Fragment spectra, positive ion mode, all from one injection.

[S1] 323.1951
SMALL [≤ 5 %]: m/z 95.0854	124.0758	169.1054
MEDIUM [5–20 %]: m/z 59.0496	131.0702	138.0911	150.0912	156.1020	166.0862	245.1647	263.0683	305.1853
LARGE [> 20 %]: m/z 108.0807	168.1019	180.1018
Best ion formula, uncertain: C17H27N2O4+. RT 205 s.
Peak formulas, by exact mass: 59.0496: C3H7O+; 95.0854: C7H11+; 108.0807: C7H10N+; 124.0758: C7H10NO+; 131.0702: C6H11O3+; 138.0911: C8H12NO+; 150.0912: C9H12NO+; 156.1020: C8H14NO2+; 166.0862: C9H12NO2+; 168.1019: C9H14NO2+; 180.1018: C10H14NO2+; 245.1647: C15H21N2O+ (loss of C2H6O3); 305.1853: C17H25N2O3+ (loss of H2O)

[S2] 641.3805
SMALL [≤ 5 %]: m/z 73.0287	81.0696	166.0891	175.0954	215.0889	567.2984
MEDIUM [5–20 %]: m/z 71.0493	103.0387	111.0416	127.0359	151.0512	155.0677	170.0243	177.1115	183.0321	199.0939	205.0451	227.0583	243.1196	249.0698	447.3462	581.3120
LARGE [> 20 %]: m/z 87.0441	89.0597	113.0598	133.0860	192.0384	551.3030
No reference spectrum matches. Formula: undetermined. Small ions: 113.0598 C6H9O2+, 103.0387 C4H7O3+, 89.0597 C4H9O2+, 87.0441 C4H7O2+, 71.0493 C4H7O+. Possible markers: 89.0597 (polyethylene glycol unit). RT 205 s.

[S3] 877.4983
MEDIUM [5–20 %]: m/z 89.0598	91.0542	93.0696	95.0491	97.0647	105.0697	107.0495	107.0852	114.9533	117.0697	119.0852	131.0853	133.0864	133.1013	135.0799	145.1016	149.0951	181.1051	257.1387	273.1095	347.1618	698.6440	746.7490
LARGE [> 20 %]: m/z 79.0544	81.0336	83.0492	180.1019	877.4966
[M+Na]+ of C38H78O20; best candidate, uncertain: OCCOCCOCCOCCOCCOCCOCCOCCOCCOCCOCCOCCOCCOCCOCCOCCOCCOCCOCCO. This ion alone may not settle the call. RT 206 s.
Peak formulas, by exact mass: 79.0544: C6H7+; 81.0336: C5H5O+; 83.0492: C5H7O+; 89.0598: C4H9O2+; 91.0542: C7H7+; 93.0696: C7H9+; 95.0491: C6H7O+; 97.0647: C6H9O+; 105.0697: C8H9+; 107.0495: C7H7O+; 107.0852: C8H11+; 117.0697: C9H9+; 119.0852: C9H11+; 131.0853: C10H11+; 135.0799: C9H11O+; 145.1016: C11H13+; 149.0951: C10H13O+; 257.1387: C13H21O5+; 877.4966: precursor

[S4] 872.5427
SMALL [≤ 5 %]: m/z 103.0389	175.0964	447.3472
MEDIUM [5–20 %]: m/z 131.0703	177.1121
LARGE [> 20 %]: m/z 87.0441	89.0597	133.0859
[M+NH4]+ of C38H78O20, probably OCCOCCOCCOCCOCCOCCOCCOCCOCCOCCOCCOCCOCCOCCOCCOCCOCCOCCOCCO. RT 206 s.
Peak formulas, by exact mass: 87.0441: C4H7O2+; 89.0597: C4H9O2+ from *CCOCCO; 103.0389: C4H7O3+; 131.0703: C6H11O3+; 175.0964: C8H15O4+; 177.1121: C8H17O4+ from *CCOCCOCCOCCO
Ranked candidates for C38H78O20 [M+NH4]+: 73% OCCOCCOCCOCCOCCOCCOCCOCCOCCOCCOCCOCCOCCOCCOCCOCCOCCOCCOCCO; 27% other

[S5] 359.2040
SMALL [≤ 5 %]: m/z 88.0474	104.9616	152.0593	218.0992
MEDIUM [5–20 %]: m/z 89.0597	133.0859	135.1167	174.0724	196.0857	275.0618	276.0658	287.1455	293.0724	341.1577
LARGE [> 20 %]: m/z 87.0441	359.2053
Best ion formula, uncertain: C16H32NaO7+. RT 207 s.
Peak formulas, by exact mass: 87.0441: C4H7O2+; 89.0597: C4H9O2+; 135.1167: C10H15+; 287.1455: C12H24NaO6+ (loss of C4H8O); 359.2053: precursor

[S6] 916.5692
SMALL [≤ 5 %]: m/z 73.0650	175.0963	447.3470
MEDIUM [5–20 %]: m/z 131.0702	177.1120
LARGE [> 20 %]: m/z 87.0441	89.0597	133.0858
[M+NH4]+ of C40H82O21, probably OCCOCCOCCOCCOCCOCCOCCOCCOCCOCCOCCOCCOCCOCCOCCOCCOCCOCCOCCOCCO. Class: Organooxygen compounds. RT 209 s.
Peak formulas, by exact mass: 87.0441: C4H7O2+; 89.0597: C4H9O2+ from *CCOCCO; 131.0702: C6H11O3+; 177.1120: C8H17O4+ from *CCOCCOCCOCCO
Ranked candidates for C40H82O21 [M+NH4]+: 77% OCCOCCOCCOCCOCCOCCOCCOCCOCCOCCOCCOCCOCCOCCOCCOCCOCCOCCOCCOCCO; 23% other

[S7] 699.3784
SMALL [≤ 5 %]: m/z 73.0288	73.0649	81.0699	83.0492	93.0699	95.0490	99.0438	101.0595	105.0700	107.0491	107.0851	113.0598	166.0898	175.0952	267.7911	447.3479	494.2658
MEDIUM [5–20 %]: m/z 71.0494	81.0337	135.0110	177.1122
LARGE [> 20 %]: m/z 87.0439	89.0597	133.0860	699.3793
Best ion formula, uncertain: C30H60NaO16+. This ion alone may not settle the call. RT 210 s.
Peak formulas, by exact mass: 71.0494: C4H7O+; 73.0288: C3H5O2+; 81.0337: C5H5O+; 83.0492: C5H7O+; 87.0439: C4H7O2+; 89.0597: C4H9O2+; 93.0699: C7H9+; 95.0490: C6H7O+; 105.0700: C8H9+; 177.1122: C8H17O4+; 447.3479: C28H47O4+; 699.3793: precursor

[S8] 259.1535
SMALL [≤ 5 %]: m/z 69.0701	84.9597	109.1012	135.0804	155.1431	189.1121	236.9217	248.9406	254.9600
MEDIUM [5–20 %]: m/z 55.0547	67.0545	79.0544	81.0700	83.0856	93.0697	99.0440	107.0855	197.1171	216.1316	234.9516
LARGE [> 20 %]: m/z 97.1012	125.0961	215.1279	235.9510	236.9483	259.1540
Likely formula C13H22O5 ([M+H]+, ion C13H23O5+). RT 210 s.
Peak formulas, by exact mass: 55.0547: C4H7+; 67.0545: C5H7+; 79.0544: C6H7+; 81.0700: C6H9+; 83.0856: C6H11+; 93.0697: C7H9+; 97.1012: C7H13+; 99.0440: C5H7O2+; 107.0855: C8H11+; 125.0961: C8H13O+; 135.0804: C9H11O+; 155.1431: C10H19O+; 189.1121: C9H17O4+ (loss of C4H6O); 197.1171: C11H17O3+ (loss of C2H6O2); 215.1279: C11H19O4+ (loss of C2H4O); 259.1540: precursor
Ranked candidates: 37% 1,4,7-trioxacyclohexadecane-8,16-dione, O=C1CCCCCCCC(=O)OCCOCCO1 as [M+H]+; 6% bis(2-hydroxyethyl) nonanedioate, O=C(CCCCCCCC(=O)OCCO)OCCO as [M+H-H2O]+; 57% other

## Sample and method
Species: Homo sapiens
Acquired on: Q Exactive
Study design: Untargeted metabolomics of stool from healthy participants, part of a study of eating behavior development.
Material: stool
Clinical group: healthy
Method: C18 RP-UHPLC, Q Exactive, positive mode
Extract: ethanol-water (9:1)
Dataset: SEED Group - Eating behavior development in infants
